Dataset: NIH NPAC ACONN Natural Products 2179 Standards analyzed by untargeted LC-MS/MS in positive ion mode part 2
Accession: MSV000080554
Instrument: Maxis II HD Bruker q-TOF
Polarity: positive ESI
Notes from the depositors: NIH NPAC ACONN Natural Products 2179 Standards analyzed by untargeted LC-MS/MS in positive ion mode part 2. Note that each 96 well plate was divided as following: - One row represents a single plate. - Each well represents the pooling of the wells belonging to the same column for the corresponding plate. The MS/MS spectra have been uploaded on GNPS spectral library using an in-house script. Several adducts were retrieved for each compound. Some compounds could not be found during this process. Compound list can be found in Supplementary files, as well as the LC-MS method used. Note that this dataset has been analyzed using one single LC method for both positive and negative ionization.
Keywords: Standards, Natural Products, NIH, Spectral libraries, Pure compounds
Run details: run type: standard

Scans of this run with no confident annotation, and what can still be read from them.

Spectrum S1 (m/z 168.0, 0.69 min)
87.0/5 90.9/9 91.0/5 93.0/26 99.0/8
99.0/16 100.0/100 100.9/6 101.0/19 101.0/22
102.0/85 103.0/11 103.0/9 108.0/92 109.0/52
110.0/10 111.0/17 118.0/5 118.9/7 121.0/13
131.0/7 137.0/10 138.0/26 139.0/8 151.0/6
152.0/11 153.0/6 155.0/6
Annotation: Probably not a sample metabolite as such: magnesium adduct ion, MgC5H8N2OS+.

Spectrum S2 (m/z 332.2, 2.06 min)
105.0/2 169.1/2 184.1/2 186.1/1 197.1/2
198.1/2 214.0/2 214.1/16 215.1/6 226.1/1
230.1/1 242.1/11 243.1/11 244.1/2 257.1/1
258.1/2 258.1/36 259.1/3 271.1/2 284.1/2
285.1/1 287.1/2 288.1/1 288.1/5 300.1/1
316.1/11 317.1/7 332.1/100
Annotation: Best ion formula, uncertain: C18H22NO5+.

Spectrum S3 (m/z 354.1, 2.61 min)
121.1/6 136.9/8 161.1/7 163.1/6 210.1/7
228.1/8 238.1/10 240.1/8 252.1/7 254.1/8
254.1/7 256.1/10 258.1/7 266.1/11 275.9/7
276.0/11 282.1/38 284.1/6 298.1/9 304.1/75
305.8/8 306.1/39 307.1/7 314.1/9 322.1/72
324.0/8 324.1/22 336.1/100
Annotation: Ion formula C20H20NO5+; adduct and structure open. A better scan would help confirm this.

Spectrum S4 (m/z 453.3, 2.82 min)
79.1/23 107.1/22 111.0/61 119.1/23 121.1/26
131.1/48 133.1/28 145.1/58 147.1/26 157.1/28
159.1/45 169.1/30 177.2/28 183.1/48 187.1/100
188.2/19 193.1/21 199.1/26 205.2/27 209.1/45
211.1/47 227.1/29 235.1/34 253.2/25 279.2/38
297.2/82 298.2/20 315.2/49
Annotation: Best ion formula, uncertain: C24H37O8+. A better scan would help confirm this.

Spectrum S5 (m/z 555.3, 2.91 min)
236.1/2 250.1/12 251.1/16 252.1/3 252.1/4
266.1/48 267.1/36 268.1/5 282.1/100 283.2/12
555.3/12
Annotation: Best ion formula, uncertain: C30H44NaO8+. Another ion of the same compound would help confirm this.

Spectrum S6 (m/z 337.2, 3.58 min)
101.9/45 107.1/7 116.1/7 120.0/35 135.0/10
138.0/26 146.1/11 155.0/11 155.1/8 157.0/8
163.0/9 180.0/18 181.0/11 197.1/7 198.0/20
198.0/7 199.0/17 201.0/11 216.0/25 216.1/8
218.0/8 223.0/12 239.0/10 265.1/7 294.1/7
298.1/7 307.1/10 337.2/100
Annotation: Best ion formula, uncertain: C20H33O4+. A better scan would help confirm this.

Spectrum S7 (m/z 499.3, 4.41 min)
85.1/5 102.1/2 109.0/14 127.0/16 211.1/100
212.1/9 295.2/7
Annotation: Best ion formula, uncertain: C26H43O9+.
Ranked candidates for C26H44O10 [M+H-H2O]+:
- CC(C)CC(=O)OCC1OC(O)C(OC(=O)CC(C)C)C(OC(=O)CC(C)C)C1OC(=O)CC(C)C 0.13
- CC(C)CC(=O)OCC1OC(OC(=O)CC(C)C)C(OC(=O)CC(C)C)C(OC(=O)CC(C)C)C1O 0.11
- CC(C)(C)C(=O)OCC(O)C1OC(OC(=O)C(C)(C)C)C(OC(=O)C(C)(C)C)C1OC(=O)C(C)(C)C 0.11
- something else 0.65

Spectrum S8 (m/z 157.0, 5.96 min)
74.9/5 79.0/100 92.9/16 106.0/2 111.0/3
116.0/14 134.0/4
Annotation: Best ion formula, uncertain: C4H13O2S2+. A better scan would help confirm this.

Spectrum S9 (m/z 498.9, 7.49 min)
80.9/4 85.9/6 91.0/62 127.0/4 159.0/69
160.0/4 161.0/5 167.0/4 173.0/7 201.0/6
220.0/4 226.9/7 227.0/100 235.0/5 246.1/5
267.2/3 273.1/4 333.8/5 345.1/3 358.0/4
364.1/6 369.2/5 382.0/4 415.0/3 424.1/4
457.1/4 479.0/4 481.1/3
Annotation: Reads as inorganic or metal-containing ion.

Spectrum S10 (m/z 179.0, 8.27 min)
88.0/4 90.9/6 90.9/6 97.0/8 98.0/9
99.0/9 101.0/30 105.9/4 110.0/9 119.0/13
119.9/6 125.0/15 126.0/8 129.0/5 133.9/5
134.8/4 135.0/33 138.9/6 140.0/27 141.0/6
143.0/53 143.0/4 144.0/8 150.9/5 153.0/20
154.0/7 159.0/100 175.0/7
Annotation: Reads as inorganic or metal-containing ion. A better scan would help confirm this.
